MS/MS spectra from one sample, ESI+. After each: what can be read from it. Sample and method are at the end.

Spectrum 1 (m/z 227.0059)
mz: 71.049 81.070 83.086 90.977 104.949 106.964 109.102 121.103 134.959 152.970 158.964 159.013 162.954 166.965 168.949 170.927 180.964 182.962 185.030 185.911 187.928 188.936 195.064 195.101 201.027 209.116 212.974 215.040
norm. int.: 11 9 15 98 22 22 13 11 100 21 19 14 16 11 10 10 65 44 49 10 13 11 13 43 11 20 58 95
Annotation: Reads as nickel adduct ion (NiC6H12NO3Na+). The spectrum may be mixed. Retention 1006 s. Collision energy 32.

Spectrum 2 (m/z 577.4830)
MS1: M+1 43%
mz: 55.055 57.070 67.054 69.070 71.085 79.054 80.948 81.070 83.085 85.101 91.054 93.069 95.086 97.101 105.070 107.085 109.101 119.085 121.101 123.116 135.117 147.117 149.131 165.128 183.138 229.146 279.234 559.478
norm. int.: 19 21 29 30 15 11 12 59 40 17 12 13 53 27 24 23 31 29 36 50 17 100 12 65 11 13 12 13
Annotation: Composition C36H65O5+; not identified further. This scan alone may not settle the call. Retention 1006 s. Collision energy 32.
Peak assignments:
- 55.055 = C4H7+
- 57.070 = C4H9+
- 67.054 = C5H7+
- 69.070 = C5H9+
- 71.085 = C5H11+
- 79.054 = C6H7+
- 81.070 = C6H9+
- 83.085 = C6H11+
- 85.101 = C6H13+
- 91.054 = C7H7+
- 93.069 = C7H9+
- 95.086 = C7H11+
- 97.101 = C7H13+
- 105.070 = C8H9+
- 107.085 = C8H11+
- 109.101 = C8H13+
- 119.085 = C9H11+
- 121.101 = C9H13+
- 123.116 = C9H15+
- 135.117 = C10H15+
- 147.117 = C11H15+
- 165.128 = C11H17O+
- 183.138 = C11H19O2+

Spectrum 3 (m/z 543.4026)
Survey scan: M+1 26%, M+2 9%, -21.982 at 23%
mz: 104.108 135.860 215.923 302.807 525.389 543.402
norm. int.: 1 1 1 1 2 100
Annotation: Tentative composition C32H56NaO5+. Another ion of the same compound would help confirm this. Retention 1004 s. Collision energy 32.

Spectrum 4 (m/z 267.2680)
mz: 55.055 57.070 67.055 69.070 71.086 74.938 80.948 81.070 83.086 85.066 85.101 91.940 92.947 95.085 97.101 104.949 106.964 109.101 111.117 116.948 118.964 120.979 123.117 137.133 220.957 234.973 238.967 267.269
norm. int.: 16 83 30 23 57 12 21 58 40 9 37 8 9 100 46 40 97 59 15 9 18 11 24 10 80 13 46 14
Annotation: Tentative composition C18H35O+. The spectrum may be mixed. Retention 1004 s. Collision energy 32.
Peak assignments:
- 55.055 = C4H7+
- 57.070 = C4H9+
- 67.055 = C5H7+
- 69.070 = C5H9+
- 71.086 = C5H11+
- 81.070 = C6H9+
- 83.086 = C6H11+
- 85.066 = C5H9O+
- 85.101 = C6H13+
- 95.085 = C7H11+
- 97.101 = C7H13+
- 109.101 = C8H13+
- 111.117 = C8H15+
- 123.117 = C9H15+
- 137.133 = C10H17+
- 267.269 = C18H35O+ precursor

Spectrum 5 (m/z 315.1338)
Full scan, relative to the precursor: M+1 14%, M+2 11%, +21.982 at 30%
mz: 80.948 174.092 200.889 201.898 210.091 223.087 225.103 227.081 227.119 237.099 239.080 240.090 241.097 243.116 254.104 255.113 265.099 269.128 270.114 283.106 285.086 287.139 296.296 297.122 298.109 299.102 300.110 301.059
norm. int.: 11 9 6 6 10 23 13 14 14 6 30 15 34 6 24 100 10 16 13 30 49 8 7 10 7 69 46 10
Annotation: Precursor loses CH2O2 to 269.128, C2H4O2 to 255.113. Retention 1006 s. Collision energy 32.

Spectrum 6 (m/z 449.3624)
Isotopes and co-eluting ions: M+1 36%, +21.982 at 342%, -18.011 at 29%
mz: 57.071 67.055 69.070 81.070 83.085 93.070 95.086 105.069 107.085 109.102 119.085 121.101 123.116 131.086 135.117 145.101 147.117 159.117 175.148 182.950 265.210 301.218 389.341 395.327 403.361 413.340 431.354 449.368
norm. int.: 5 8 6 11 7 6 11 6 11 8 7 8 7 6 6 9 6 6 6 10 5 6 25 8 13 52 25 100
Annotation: Precursor loses C2H4O2 to 389.341. Fragments with one fitting formula: 159.117 C12H15+, 147.117 C11H15+, 145.101 C11H13+, 135.117 C10H15+, 131.086 C10H11+, 121.101 C9H13+, 119.085 C9H11+, 109.102 C8H13+, 107.085 C8H11+, 105.069 C8H9+, 95.086 C7H11+, 93.070 C7H9+, 83.085 C6H11+, 81.070 C6H9+, 69.070 C5H9+, 67.055 C5H7+. Retention 1007 s. Collision energy 32.

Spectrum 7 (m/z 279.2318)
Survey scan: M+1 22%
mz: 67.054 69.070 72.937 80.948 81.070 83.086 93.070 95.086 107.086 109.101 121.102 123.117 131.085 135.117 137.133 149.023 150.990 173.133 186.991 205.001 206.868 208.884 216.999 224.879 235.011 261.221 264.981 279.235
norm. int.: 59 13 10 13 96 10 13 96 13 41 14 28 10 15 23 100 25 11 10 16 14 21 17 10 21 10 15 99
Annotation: Precursor loses H2O to 261.221. Fragments with one fitting formula: 137.133 C10H17+, 135.117 C10H15+, 123.117 C9H15+, 109.101 C8H13+, 107.086 C8H11+, 95.086 C7H11+, 93.070 C7H9+, 83.086 C6H11+, 81.070 C6H9+, 69.070 C5H9+, 67.054 C5H7+. Retention 1005 s. Collision energy 32.

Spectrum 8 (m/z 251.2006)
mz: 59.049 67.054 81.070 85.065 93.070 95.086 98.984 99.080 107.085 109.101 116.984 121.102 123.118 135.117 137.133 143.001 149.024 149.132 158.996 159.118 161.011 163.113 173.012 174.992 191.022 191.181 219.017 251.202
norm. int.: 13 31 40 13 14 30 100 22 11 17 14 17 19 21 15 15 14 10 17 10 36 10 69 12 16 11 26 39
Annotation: Composition C16H27O2+; not identified further. This scan alone may not settle the call. The spectrum may be mixed. Retention 1005 s. Collision energy 32.

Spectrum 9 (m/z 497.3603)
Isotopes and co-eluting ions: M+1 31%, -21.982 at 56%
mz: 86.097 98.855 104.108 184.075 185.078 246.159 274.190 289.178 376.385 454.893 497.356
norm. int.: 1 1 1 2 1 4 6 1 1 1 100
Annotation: Fragments with one fitting formula: 86.097 C5H12N+. Retention 1006 s. Collision energy 32.

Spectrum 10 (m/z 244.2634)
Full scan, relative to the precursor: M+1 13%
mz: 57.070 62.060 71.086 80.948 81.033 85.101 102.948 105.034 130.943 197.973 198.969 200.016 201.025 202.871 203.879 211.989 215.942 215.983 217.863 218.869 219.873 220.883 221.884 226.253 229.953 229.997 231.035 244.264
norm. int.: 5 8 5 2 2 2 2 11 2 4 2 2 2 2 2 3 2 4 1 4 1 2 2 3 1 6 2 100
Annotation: Likely formula C15H33NO ([M+H]+, ion C15H34NO+). Retention 1007 s. Collision energy 32.

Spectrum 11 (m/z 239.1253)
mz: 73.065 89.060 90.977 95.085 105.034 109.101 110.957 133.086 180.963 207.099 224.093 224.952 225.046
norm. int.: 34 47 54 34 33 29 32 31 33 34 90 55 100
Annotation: Reads as metal adduct ion. The spectrum may be mixed. Retention 1007 s. Collision energy 32.

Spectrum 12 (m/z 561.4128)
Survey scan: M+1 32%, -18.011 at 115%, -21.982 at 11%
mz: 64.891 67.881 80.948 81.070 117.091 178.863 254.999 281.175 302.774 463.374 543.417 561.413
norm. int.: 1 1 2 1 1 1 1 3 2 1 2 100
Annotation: Tentative composition C32H58NaO6+. This scan alone may not settle the call. Retention 1004 s. Collision energy 32.

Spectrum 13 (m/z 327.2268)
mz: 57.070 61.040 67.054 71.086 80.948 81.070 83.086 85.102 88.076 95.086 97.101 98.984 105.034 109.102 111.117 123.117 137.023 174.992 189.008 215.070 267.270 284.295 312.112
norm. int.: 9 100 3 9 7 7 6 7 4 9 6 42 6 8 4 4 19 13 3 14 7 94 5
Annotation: Fragments with one fitting formula: 109.102 C8H13+, 97.101 C7H13+, 95.086 C7H11+, 85.102 C6H13+, 83.086 C6H11+, 81.070 C6H9+, 71.086 C5H11+, 57.070 C4H9+. The spectrum may be mixed. Retention 1004 s. Collision energy 32.

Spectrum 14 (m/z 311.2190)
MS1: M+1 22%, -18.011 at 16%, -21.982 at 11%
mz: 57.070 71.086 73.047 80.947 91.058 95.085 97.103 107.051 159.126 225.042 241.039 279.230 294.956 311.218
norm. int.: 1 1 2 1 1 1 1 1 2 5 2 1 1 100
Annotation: Reads as siloxane background ion. Retention 1005 s. Collision energy 32.

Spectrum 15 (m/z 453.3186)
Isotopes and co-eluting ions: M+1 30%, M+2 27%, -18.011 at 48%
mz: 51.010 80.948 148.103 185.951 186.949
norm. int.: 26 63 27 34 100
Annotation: Composition C24H46NaO6+; not identified further. Another ion of the same compound would help confirm this. Retention 1005 s. Collision energy 32.

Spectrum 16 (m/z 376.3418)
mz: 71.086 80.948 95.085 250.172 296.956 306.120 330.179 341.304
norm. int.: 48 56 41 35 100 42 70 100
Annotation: Tentative composition C21H46NO4+. Some main peaks are unassigned, so the spectrum may be mixed. The spectrum may be mixed. Retention 1005 s. Collision energy 32.

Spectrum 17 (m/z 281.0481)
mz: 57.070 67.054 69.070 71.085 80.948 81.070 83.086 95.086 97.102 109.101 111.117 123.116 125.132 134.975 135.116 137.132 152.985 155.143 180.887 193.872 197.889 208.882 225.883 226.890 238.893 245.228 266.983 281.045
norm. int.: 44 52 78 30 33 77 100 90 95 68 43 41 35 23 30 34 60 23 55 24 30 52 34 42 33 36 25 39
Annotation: Reads as inorganic or metal-containing ion. This scan alone may not settle the call. The spectrum may be mixed. Retention 1007 s. Collision energy 32.

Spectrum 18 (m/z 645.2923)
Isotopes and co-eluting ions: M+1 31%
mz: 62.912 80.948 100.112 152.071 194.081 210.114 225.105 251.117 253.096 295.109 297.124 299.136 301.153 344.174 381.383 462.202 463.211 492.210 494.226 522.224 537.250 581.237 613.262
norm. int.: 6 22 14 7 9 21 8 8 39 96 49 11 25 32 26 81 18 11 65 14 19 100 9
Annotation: Likely formula C35H40N4O8 ([M+H]+, ion C35H41N4O8+). Retention 1006 s. Collision energy 32.
Structure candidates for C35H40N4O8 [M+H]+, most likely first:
- 18% C=CC1=C(C)C(=C(OC)c2[nH]c(C(OC)c3[nH]c(C=C4NC(=O)C(C)=C4C=C)c(C)c3CCC(=O)O)c(CCC(=O)O)c2C)NC1=O
- 82% something else
Peak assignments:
- 100.112 = C6H14N+
- 152.071 = C8H10NO2+
- 194.081 = C10H12NO3+
- 295.109 = C17H15N2O3+
- 297.124 = C17H17N2O3+
- 344.174 = C19H24N2O4+•
- 462.202 = C26H28N3O5+
- 463.211 = C28H31O6+
- 522.224 = C28H32N3O7+

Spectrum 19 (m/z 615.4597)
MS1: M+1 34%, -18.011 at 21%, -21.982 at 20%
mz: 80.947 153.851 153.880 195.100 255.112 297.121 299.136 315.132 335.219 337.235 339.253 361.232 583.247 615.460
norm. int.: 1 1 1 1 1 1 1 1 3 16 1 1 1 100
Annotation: Likely formula C36H64O6 ([M+Na]+, ion C36H64NaO6+). This scan alone may not settle the call. Retention 1007 s. Collision energy 32.
Peak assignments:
- 195.100 = C9H16NaO3+
- 335.219 = C18H32NaO4+
- 337.235 = C18H34NaO4+
- 339.253 = C20H35O4+
- 615.460 = C36H64NaO6+ precursor

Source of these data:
Source: Homo sapiens
MS platform: Thermo Q Exactive HF-X Orbitrap
Material: NIST SRM 1950 blood plasma
Run type: standard
Sample: chromatography: Reversed phase; Acquity UPLC HSS T3 C18 (100 x 2.1mm, 1.8um)
Project: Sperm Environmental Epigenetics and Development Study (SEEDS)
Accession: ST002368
